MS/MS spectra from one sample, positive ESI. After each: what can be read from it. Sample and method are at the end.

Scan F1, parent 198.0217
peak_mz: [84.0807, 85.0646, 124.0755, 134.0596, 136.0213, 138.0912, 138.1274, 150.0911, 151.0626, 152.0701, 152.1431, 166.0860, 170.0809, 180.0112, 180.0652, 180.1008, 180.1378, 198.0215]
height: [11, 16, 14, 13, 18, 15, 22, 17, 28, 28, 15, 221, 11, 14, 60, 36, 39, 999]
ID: No annotation. Retention 127 s.

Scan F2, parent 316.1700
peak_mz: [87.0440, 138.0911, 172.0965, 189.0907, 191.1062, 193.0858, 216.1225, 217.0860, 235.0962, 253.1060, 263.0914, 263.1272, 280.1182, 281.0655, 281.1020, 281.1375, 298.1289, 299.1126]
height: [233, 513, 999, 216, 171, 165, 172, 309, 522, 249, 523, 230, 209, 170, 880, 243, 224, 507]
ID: Small ions: 172.0965 C8H14NO3+, 138.0911 C8H12NO+, 87.0440 C4H7O2+. Retention 173 s.

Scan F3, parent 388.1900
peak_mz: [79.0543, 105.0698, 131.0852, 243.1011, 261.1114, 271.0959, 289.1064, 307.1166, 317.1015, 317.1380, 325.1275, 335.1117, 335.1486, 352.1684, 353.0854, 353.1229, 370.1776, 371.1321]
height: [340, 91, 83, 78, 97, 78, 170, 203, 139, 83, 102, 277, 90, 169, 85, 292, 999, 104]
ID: Likely metal adduct ion. Retention 197 s.

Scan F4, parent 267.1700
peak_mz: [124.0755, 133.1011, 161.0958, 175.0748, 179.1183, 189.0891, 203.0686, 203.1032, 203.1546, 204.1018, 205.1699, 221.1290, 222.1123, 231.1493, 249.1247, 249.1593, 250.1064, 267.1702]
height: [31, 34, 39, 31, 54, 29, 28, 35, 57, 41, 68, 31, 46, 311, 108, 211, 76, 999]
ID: C14H23N2O3+; most likely C14H22N2O3 as [M+H]+. No structure assigned. Retention 201 s.
Peaks: m/z 124.0755 C7H10NO+; m/z 161.0958 C11H13O+; m/z 175.0748 C11H11O2+; m/z 179.1183 C10H15N2O+; m/z 203.1546 C13H19N2+; m/z 204.1018 C12H14NO2+; m/z 205.1699 C13H21N2+; m/z 221.1290 C12H17N2O2+; m/z 222.1123 C12H16NO3+; m/z 231.1493 C14H19N2O+; m/z 249.1593 C14H21N2O2+; m/z 267.1702 C14H23N2O3+ precursor

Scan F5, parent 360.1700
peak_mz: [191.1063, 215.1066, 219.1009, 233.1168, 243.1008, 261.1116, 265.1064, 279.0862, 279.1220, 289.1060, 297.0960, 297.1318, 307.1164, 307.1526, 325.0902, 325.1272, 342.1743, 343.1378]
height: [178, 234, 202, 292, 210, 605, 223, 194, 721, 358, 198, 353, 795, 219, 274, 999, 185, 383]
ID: No confident match or formula. Retention 236 s.

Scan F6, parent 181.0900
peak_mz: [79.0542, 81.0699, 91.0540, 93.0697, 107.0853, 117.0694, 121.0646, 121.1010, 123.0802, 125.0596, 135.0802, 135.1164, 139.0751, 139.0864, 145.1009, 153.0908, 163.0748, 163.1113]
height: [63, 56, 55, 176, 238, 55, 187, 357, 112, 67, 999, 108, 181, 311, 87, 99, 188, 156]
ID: Small ions: 135.1164 C10H15+, 121.1010 C9H13+, 107.0853 C8H11+. Retention 284 s.

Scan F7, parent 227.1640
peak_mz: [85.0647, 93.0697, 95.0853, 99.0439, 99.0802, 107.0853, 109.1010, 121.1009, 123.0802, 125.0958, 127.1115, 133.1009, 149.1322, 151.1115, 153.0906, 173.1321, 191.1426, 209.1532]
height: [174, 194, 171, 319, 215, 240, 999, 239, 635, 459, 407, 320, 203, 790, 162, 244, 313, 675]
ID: C13H23O3+; most likely C13H22O3 as [M+H]+. No structure assigned. Retention 289 s.
Ranked candidates for C13H22O3 [M+H]+: 6,6-dimethyl-2,5,10-undecanetrione, CC(=O)CCCC(C)(C)C(=O)CCC(C)=O, p=19%; none of these, p=81%
Peaks: m/z 85.0647 C5H9O+; m/z 93.0697 C7H9+; m/z 95.0853 C7H11+; m/z 99.0439 C5H7O2+; m/z 99.0802 C6H11O+; m/z 107.0853 C8H11+; m/z 109.1010 C8H13+; m/z 121.1009 C9H13+; m/z 123.0802 C8H11O+; m/z 125.0958 C8H13O+; m/z 127.1115 C8H15O+; m/z 149.1322 C11H17+; m/z 151.1115 C10H15O+; m/z 153.0906 C9H13O2+; m/z 173.1321 C13H17+; m/z 191.1426 C13H19O+; m/z 209.1532 C13H21O2+

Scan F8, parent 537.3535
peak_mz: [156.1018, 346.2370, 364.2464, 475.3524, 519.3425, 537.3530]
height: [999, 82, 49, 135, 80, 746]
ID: Ion formula probably C29H49N2O7+. Retention 302 s.
Peaks: m/z 156.1018 C8H14NO2+; m/z 346.2370 C21H32NO3+; m/z 364.2464 C21H34NO4+; m/z 475.3524 C28H47N2O4+; m/z 519.3425 C29H47N2O6+; m/z 537.3530 C29H49N2O7+ precursor

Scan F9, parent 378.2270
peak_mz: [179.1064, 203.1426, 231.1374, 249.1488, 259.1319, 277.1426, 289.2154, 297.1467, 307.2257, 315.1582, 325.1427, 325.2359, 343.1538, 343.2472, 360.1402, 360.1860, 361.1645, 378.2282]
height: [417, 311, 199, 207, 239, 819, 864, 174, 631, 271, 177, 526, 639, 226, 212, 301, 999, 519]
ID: Ion formula probably C21H32NO5+. Retention 356 s.
Peaks: m/z 179.1064 C11H15O2+; m/z 203.1426 C14H19O+; m/z 231.1374 C15H19O2+; m/z 249.1488 C15H21O3+; m/z 259.1319 C16H19O3+; m/z 277.1426 C16H21O4+; m/z 289.2154 C19H29O2+; m/z 307.2257 C19H31O3+; m/z 315.1582 C19H23O4+; m/z 378.2282 C21H32NO5+ precursor

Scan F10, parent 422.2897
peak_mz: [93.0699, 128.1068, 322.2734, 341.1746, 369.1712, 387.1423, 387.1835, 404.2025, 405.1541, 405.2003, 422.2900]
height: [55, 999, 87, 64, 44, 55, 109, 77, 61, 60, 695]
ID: Ion formula probably C24H40NO5+. Retention 365 s.
Peaks: m/z 93.0699 C7H9+; m/z 128.1068 C7H14NO+; m/z 322.2734 C20H36NO2+; m/z 422.2900 C24H40NO5+ precursor

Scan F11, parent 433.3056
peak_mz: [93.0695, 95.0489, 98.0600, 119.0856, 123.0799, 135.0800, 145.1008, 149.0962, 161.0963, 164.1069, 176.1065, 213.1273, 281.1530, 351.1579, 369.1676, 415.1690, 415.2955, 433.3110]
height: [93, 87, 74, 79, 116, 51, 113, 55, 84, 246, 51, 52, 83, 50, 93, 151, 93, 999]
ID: Neutral losses: H2O to 415.2955. Small ions: 164.1069 C10H14NO+, 149.0962 C10H13O+, 135.0800 C9H11O+, 123.0799 C8H11O+, 119.0856 C9H11+, 98.0600 C5H8NO+, 95.0489 C6H7O+, 93.0695 C7H9+. Retention 366 s.

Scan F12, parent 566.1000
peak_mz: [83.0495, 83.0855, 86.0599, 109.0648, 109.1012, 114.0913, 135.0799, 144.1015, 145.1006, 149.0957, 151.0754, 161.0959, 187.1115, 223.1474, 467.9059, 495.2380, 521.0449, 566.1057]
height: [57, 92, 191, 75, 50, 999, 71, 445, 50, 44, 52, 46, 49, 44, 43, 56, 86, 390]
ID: Small ions: 151.0754 C9H11O2+, 144.1015 C7H14NO2+, 135.0799 C9H11O+, 114.0913 C6H12NO+, 109.1012 C8H13+, 109.0648 C7H9O+, 86.0599 C4H8NO+, 83.0855 C6H11+, 83.0495 C5H7O+. Retention 385 s.

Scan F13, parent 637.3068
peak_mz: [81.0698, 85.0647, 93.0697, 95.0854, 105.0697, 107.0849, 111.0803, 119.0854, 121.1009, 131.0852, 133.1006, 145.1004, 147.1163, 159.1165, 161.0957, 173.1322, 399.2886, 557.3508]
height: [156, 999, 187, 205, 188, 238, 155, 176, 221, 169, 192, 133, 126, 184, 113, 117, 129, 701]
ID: Neutral losses: SO3 to 557.3508. Small ions: 173.1322 C13H17+, 159.1165 C12H15+, 147.1163 C11H15+, 131.0852 C10H11+, 121.1009 C9H13+, 119.0854 C9H11+, 111.0803 C7H11O+, 107.0849 C8H11+, 105.0697 C8H9+, 95.0854 C7H11+, 93.0697 C7H9+, 85.0647 C5H9O+, 81.0698 C6H9+. Retention 392 s.

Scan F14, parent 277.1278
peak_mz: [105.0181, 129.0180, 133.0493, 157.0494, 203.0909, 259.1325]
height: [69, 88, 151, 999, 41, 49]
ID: Tentatively Triethyl citrate, CCOC(=O)CC(O)(CC(=O)OCC)C(=O)OCC (C12H20O7, [M+H]+). Retention 407 s.
Ranked candidates for C12H20O7 [M+H]+: Triethyl citrate, CCOC(=O)CC(O)(CC(=O)OCC)C(=O)OCC, p=62%; none of these, p=38%
Peaks: m/z 105.0181 C3H5O4+; m/z 129.0180 C5H5O4+; m/z 133.0493 C5H9O4+; m/z 157.0494 C7H9O4+; m/z 203.0909 C9H15O5+

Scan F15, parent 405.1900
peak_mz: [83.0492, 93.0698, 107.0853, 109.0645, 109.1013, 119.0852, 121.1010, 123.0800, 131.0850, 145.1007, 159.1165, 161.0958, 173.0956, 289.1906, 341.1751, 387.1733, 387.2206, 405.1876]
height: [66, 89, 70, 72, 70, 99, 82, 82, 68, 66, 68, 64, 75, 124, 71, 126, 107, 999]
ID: Small ions: 159.1165 C12H15+, 131.0850 C10H11+, 123.0800 C8H11O+, 121.1010 C9H13+, 119.0852 C9H11+, 109.1013 C8H13+, 109.0645 C7H9O+, 107.0853 C8H11+, 93.0698 C7H9+, 83.0492 C5H7O+. Retention 435 s.

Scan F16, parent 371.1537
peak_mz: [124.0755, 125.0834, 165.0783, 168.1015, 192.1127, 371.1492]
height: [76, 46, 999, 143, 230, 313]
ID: Ion formula probably C19H23N4O2S+. This scan alone may not settle the call. Retention 437 s.
Ranked candidates: CCN(CCO)c1ccc(N=Nc2sc3cc(OC)ccc3[n+]2C)cc1 as [M]+, p=30%; CCOc1ccc2nc(N=Nc3ccc(N(CC)CCO)cc3)sc2c1 as [M+H]+, p=3%; none of these, p=67%
Peaks: m/z 124.0755 C7H10NO+; m/z 165.0783 C9H11NO2+•; m/z 168.1015 C9H14NO2+; m/z 192.1127 C10H14N3O+; m/z 371.1492 C19H23N4O2S+ precursor

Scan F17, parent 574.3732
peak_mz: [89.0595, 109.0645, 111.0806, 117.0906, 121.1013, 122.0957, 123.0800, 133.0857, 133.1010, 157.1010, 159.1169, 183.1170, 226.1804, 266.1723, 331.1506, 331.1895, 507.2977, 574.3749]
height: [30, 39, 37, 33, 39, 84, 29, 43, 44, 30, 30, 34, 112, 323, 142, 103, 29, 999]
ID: Ion formula probably C33H52NO7+. Retention 438 s.
Ranked candidates for C33H48O7 [M+NH4]+: Kazusamycin, CCC(C=CC1OC(=O)C=CC1C)=CC(C)CC=CC(C)=CC(CO)C(=O)C(C)C(O)C(C)CC(C)=CC(=O)O, p=15%; none of these, p=85%
Peaks: m/z 109.0645 C7H9O+; m/z 111.0806 C7H11O+; m/z 117.0906 C6H13O2+; m/z 121.1013 C9H13+; m/z 122.0957 C8H12N+; m/z 123.0800 C8H11O+; m/z 157.1010 C12H13+; m/z 159.1169 C12H15+; m/z 183.1170 C14H15+; m/z 226.1804 C13H24NO2+; m/z 331.1895 C20H27O4+; m/z 574.3749 C33H52NO7+ precursor

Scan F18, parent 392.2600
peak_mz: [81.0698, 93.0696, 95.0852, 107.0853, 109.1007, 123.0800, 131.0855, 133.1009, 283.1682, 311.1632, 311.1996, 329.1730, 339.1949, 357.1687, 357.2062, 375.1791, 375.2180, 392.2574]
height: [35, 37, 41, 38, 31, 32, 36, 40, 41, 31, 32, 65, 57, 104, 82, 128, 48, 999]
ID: Small ions: 131.0855 C10H11+, 123.0800 C8H11O+, 109.1007 C8H13+, 107.0853 C8H11+, 95.0852 C7H11+, 93.0696 C7H9+, 81.0698 C6H9+. Retention 474 s.

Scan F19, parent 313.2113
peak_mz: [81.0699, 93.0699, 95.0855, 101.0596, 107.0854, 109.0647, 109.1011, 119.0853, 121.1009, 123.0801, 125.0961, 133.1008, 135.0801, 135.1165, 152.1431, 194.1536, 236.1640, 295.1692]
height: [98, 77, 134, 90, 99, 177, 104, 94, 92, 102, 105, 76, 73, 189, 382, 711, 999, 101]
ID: Tentative formulas, best first: C16H29N2O4+ 0.67. The first would be C16H28N2O4 as [M+H]+. Assuming C16H29N2O4+: assigned ions: 236.1640 C14H22NO2+, 194.1536 C12H20NO+, 152.1431 C10H18N+, 135.1165 C10H15+, 135.0801 C9H11O+, 125.0961 C8H13O+, 123.0801 C8H11O+, 121.1009 C9H13+, 119.0853 C9H11+, 109.1011 C8H13+, 109.0647 C7H9O+, 107.0854 C8H11+, 101.0596 C5H9O2+, 95.0855 C7H11+, 93.0699 C7H9+, 81.0699 C6H9+. Retention 492 s.

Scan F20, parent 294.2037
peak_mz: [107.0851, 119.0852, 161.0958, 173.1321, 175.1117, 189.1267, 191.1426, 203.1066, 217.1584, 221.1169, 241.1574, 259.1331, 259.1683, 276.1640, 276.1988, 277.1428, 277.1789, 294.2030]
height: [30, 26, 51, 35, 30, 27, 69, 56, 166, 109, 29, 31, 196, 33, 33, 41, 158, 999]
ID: Composition C15H29NNaO3+; not identified further. This ion alone may not settle the call. Retention 525 s.

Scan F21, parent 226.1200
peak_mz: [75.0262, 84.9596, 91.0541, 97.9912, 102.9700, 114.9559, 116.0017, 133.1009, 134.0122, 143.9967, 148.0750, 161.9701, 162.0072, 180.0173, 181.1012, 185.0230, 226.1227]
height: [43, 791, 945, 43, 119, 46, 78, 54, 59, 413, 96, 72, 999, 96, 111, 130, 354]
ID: Ion formula probably C13H17NNaO+. This ion alone may not settle the call. Some main peaks are unassigned, so the spectrum may be mixed. Retention 539 s.

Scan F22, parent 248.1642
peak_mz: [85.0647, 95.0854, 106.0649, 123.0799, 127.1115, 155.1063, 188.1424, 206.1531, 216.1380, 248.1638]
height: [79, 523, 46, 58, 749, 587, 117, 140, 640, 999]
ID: C15H22NO2+; most likely C15H21NO2 as [M+H]+. No structure assigned. Retention 544 s.
Peaks: m/z 85.0647 C5H9O+; m/z 95.0854 C7H11+; m/z 106.0649 C7H8N+; m/z 123.0799 C8H11O+; m/z 127.1115 C8H15O+; m/z 155.1063 C9H15O2+; m/z 188.1424 C13H18N+; m/z 206.1531 C13H20NO+; m/z 216.1380 C14H18NO+; m/z 248.1638 C15H22NO2+ precursor

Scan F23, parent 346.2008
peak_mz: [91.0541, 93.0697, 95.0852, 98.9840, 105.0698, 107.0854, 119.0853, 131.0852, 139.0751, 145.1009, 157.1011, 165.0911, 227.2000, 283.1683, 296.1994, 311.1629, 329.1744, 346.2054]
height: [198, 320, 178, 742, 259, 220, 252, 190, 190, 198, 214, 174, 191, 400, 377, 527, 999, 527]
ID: Neutral losses: NH3 to 329.1744, H2O + NH3 to 311.1629. Small ions: 165.0911 C10H13O2+, 157.1011 C12H13+, 131.0852 C10H11+, 119.0853 C9H11+, 107.0854 C8H11+, 105.0698 C8H9+, 95.0852 C7H11+, 93.0697 C7H9+, 91.0541 C7H7+. Retention 560 s.

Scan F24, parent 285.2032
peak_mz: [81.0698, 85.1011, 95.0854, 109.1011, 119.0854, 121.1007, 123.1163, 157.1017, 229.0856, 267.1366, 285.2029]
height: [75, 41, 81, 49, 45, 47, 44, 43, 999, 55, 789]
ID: Composition C14H30NaO4+; not identified further. This ion alone may not settle the call. Retention 571 s.

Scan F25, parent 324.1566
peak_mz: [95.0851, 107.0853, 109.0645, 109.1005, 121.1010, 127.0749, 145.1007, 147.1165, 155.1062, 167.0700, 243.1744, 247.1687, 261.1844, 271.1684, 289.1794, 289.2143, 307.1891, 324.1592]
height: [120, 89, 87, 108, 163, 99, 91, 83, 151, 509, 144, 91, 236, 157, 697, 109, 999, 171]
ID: Composition C18H23NNaO3+; not identified further. This ion alone may not settle the call. Some main peaks are unassigned, so the spectrum may be mixed. Retention 574 s.
